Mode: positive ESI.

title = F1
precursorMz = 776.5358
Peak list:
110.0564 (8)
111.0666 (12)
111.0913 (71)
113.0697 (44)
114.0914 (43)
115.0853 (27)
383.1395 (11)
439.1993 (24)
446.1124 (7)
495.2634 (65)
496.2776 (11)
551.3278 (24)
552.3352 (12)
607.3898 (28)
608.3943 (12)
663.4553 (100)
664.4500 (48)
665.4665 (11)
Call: Small ions: 111.0913 C6H11N2+. Retention time: 591 s.

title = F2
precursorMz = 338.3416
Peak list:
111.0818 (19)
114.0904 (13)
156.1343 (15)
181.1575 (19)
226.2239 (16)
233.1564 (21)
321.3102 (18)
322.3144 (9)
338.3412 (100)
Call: Likely formula C22H43NO ([M+H]+, ion C22H44NO+). Retention time: 593 s.

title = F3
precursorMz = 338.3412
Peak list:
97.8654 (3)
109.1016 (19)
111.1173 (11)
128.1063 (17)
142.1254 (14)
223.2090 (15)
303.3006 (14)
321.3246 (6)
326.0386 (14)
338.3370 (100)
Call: Small ions: 111.1173 C8H15+, 109.1016 C8H13+. Retention time: 595 s.

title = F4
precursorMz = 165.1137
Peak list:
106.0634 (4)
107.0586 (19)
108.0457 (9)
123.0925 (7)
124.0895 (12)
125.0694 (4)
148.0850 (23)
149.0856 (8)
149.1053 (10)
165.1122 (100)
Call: Ion formula probably C8H13N4+. A better scan would help confirm this. Retention time: 597 s.

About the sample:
Sample origin: Homo sapiens
MS platform: maXis
Study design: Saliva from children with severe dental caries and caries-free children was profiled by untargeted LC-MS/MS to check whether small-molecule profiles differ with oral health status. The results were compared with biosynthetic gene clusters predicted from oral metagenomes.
Sample: extract: methanol-water (4:1); material: saliva; clinical group: severe dental caries; dentition stage: Mixed; method: C18 reverse phase, ESI positive, maXis
Project: Children Saliva
Tags: Saliva Childhood Caries Health
